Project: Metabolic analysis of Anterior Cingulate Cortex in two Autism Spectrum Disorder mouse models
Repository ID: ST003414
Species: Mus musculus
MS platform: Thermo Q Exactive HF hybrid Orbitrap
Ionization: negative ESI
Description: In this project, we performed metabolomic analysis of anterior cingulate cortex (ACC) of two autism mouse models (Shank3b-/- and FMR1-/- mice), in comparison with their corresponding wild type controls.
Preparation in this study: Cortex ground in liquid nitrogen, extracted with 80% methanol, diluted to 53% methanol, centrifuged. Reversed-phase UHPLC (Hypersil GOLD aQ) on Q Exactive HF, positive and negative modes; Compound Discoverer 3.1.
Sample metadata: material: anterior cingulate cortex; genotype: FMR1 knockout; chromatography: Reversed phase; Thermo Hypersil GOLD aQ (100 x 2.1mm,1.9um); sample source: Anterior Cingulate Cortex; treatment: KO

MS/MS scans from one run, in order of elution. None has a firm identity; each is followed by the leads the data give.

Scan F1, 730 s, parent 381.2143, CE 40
#1 {59.0140, 100} (C2H3O2-)
#2 {321.1922, 9} (C15H29O7- (loss of C2H4O2))
-> Tentative composition C17H33O9-. This scan alone may not settle the call.

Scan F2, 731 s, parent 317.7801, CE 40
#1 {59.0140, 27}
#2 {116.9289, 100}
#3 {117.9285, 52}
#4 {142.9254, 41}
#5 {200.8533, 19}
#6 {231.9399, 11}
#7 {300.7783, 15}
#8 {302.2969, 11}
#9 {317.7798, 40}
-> Reads as inorganic or metal-containing ion. The spectrum may be mixed.

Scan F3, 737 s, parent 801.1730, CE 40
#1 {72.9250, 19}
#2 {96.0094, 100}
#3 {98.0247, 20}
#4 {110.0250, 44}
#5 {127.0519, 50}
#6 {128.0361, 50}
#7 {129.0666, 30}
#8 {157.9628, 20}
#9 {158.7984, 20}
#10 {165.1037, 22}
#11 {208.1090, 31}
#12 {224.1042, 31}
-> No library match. Formula: undetermined. The spectrum may be mixed.

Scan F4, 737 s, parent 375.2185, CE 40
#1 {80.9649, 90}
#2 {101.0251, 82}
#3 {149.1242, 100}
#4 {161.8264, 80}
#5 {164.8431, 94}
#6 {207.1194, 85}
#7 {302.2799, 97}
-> Tentative composition C22H31O5-. Much of the strong signal is not assigned to this ion.

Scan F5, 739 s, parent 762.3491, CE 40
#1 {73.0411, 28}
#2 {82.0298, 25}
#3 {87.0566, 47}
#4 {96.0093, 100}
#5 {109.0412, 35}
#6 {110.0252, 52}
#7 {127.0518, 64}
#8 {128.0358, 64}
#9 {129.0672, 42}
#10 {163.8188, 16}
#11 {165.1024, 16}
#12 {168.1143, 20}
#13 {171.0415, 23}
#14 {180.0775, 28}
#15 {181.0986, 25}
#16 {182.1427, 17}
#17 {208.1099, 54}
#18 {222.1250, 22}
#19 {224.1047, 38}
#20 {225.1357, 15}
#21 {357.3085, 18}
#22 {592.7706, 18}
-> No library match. Formula: undetermined. The spectrum may be mixed.

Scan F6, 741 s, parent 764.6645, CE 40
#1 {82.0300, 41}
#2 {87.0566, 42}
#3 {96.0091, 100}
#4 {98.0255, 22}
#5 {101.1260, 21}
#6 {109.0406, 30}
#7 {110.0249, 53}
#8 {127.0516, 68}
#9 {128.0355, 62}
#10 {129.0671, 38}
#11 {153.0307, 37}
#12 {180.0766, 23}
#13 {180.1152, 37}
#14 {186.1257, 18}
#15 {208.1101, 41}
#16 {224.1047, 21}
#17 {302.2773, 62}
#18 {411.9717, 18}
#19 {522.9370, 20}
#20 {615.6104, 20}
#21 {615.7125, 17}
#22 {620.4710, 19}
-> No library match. Formula: undetermined. The spectrum may be mixed.

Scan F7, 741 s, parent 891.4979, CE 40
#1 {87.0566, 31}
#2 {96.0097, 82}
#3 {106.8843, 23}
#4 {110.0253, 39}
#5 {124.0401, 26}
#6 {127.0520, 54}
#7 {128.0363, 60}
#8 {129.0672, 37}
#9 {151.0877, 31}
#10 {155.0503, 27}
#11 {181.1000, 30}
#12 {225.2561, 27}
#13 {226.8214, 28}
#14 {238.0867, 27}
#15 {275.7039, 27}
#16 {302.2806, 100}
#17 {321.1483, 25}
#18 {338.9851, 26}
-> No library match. Formula: undetermined. The spectrum may be mixed.

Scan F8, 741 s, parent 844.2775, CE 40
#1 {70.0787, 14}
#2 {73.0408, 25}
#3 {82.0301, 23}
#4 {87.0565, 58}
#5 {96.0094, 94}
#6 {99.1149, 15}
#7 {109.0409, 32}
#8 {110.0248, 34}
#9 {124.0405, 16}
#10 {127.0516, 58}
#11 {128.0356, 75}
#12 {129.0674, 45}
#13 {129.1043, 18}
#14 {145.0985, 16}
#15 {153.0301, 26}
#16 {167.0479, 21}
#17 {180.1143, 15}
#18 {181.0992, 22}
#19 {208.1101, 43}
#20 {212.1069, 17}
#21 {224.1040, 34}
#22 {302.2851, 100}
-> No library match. Formula: undetermined. The spectrum may be mixed.

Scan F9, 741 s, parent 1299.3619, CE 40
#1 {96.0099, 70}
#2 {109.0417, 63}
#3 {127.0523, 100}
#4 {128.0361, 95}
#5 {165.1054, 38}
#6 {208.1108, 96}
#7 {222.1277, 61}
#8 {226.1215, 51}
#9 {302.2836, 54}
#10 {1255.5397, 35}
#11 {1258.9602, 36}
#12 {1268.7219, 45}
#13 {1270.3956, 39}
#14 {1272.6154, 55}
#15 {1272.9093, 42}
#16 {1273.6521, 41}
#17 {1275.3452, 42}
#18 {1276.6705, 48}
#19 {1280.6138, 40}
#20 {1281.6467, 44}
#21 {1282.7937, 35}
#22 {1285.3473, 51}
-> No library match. Formula: undetermined. The spectrum may be mixed.

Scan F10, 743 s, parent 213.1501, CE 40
#1 {59.0140, 100} (C2H3O2- (loss of C10H18O))
#2 {169.1600, 36} (C11H21O- (loss of CO2))
#3 {172.9421, 12}
#4 {213.1503, 86} (C12H21O3- (precursor))
-> C12H21O3-; most likely C12H22O3 as [M-H]-. No structure assigned.
Candidates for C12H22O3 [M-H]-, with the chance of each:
3-nonyloxirane-2-carboxylic acid, CCCCCCCCCC1OC1C(=O)O 0.22
3-methyl-3-octyloxirane-2-carboxylic acid, CCCCCCCCC1(C)OC1C(=O)O 0.13
not listed 0.65

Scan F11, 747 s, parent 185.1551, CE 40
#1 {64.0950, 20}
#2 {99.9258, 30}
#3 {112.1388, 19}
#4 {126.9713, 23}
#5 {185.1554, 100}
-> The ion is C11H21O2-.

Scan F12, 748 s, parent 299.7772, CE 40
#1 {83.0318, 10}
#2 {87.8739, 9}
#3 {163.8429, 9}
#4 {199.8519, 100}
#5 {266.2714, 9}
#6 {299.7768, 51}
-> Reads as inorganic or metal-containing ion.

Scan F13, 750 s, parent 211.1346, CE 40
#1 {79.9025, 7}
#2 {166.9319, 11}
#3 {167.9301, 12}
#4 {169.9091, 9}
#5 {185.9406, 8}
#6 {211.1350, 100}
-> Tentative composition C12H19O3-.

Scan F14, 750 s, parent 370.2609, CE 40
#1 {59.0141, 100} (C2H3O2-)
#2 {103.1350, 24}
#3 {115.6324, 26}
-> The ion is C20H36NO5-. This scan alone may not settle the call.

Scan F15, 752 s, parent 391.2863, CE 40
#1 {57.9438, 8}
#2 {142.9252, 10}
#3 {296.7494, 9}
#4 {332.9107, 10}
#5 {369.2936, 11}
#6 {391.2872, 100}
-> Tentative composition C24H39O4-.

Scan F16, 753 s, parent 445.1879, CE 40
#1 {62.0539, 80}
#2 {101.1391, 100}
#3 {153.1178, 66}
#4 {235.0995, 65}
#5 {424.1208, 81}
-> C24H29O8-; most likely C24H30O8 as [M-H]-. No structure assigned. Much of the strong signal is not assigned to this ion.

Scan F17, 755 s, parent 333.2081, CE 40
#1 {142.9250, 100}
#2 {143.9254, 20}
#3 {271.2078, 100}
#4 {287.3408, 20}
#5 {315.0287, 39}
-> The ion is C20H29O4-. Much of the strong signal is not assigned to this ion.

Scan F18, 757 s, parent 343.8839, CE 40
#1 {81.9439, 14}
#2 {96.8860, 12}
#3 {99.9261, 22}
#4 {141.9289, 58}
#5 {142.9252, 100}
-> Reads as inorganic or metal-containing ion. The spectrum may be mixed.

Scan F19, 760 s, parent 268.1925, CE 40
#1 {87.8786, 11}
#2 {97.0171, 28} (C4H3NO2-•)
#3 {250.1820, 34} (C15H24NO2- (loss of H2O))
#4 {266.0246, 10}
#5 {268.1926, 100} (C15H26NO3- (precursor))
-> Tentative composition C15H26NO3-.
Candidates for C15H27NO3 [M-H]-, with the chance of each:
11-(2-methylprop-2-enoylamino)undecanoic acid, C=C(C)C(=O)NCCCCCCCCCCC(=O)O 0.12
not listed 0.88

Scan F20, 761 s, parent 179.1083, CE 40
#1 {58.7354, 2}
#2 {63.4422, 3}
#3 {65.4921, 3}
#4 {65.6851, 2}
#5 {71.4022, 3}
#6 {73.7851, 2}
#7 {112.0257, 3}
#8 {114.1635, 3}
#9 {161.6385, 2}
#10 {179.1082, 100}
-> Tentative composition C11H15O2-. This scan alone may not settle the call.

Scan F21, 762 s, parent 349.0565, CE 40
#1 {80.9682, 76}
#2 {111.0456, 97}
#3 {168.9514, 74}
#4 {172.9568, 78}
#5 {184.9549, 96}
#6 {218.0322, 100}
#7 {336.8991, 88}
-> Reads as inorganic or metal-containing ion.

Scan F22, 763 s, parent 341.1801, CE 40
#1 {65.8902, 3}
#2 {101.1379, 5}
#3 {183.0124, 36} (C8H7O3S- (loss of C10H22O))
#4 {341.1800, 100} (C18H29O4S- (precursor))
-> Tentative composition C18H29O4S-.
